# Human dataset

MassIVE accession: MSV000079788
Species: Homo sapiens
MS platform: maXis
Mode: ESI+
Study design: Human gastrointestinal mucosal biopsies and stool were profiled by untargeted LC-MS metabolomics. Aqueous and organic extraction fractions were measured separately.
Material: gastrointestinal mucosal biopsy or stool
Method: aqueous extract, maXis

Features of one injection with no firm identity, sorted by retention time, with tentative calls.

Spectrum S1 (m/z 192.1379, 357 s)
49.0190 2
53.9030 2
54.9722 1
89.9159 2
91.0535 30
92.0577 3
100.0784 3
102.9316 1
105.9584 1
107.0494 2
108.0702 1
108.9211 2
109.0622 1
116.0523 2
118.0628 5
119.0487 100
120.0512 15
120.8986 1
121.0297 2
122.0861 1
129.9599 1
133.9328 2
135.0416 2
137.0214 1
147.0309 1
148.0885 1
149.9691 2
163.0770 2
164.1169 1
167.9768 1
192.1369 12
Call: Composition C12H18NO+; not identified further. Class: Benzene and substituted derivatives. A better scan would help confirm this.

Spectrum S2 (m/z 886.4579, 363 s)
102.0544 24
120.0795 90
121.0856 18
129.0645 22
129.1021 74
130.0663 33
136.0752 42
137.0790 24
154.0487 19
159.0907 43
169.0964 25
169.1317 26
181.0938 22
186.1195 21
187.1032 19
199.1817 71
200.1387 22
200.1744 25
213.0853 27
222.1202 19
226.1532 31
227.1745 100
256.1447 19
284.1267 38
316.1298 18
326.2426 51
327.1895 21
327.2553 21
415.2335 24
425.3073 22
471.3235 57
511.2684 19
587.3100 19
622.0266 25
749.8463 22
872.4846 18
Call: Fragments with one fitting formula: 159.0907 C10H11N2+, 102.0544 C4H8NO2+.

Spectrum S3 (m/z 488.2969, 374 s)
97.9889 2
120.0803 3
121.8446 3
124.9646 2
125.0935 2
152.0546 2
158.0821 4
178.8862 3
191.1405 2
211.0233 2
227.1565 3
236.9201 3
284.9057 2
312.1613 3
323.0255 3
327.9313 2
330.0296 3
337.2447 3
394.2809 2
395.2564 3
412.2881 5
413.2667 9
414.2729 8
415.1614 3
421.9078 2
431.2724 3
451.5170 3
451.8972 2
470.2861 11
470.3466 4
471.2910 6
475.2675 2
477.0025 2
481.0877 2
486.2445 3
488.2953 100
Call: Tentatively glycocholic acid, CC(CCC(=O)NCC(=O)O)C1CCC2C3C(O)CC4CC(O)CCC4(C)C3CC(O)C12C or a related isomer (C26H43NO6, [M+Na]+).

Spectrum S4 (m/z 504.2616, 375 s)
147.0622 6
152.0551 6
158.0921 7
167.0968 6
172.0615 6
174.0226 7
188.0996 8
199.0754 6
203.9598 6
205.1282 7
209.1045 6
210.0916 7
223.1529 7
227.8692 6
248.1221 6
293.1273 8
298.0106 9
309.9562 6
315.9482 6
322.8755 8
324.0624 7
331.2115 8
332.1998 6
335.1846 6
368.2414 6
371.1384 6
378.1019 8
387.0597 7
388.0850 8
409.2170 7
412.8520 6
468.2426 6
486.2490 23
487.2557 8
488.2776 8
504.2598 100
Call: Mass differences fit H2O to 486.2490, 2 H2O to 468.2426.

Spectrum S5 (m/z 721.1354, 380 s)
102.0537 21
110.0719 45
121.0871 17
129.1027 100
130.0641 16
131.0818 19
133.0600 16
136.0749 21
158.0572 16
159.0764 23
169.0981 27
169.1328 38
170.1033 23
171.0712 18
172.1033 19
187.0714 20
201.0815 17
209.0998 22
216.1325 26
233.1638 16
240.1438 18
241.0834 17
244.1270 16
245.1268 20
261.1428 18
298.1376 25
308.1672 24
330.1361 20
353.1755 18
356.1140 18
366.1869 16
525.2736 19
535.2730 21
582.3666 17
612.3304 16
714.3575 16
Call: Fragments with one fitting formula: 130.0641 C9H8N+, 129.1027 C6H13N2O+, 102.0537 C4H8NO2+.

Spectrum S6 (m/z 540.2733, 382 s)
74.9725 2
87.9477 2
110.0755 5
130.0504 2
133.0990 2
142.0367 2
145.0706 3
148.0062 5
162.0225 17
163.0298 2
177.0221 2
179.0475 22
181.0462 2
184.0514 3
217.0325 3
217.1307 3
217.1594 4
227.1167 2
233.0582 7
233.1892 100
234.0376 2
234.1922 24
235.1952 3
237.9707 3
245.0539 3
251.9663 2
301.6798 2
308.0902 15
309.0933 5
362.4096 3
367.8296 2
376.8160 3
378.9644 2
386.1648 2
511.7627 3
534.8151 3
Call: Best ion formula, uncertain: C26H42N3O7S+. Class: Carboxylic acids and derivatives.

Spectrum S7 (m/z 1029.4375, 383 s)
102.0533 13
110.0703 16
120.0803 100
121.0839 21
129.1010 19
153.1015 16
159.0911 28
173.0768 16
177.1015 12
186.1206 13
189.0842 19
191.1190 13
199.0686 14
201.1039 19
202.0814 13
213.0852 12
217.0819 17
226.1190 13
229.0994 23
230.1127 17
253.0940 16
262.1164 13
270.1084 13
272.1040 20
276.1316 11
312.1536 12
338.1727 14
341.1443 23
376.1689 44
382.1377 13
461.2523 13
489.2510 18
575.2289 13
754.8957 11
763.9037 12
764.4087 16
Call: Fragments with one fitting formula: 120.0803 C8H10N+, 110.0703 C5H8N3+.

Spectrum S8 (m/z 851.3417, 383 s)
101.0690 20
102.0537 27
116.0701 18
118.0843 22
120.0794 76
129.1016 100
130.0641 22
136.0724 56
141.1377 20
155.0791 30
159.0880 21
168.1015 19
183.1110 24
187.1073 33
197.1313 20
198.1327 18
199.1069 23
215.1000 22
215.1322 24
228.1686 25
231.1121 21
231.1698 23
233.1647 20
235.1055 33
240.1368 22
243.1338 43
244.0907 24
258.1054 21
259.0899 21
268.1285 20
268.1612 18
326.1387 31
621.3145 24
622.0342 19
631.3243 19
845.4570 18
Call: Fragments with one fitting formula: 141.1377 C8H17N2+, 130.0641 C9H8N+, 116.0701 C5H10NO2+, 102.0537 C4H8NO2+.
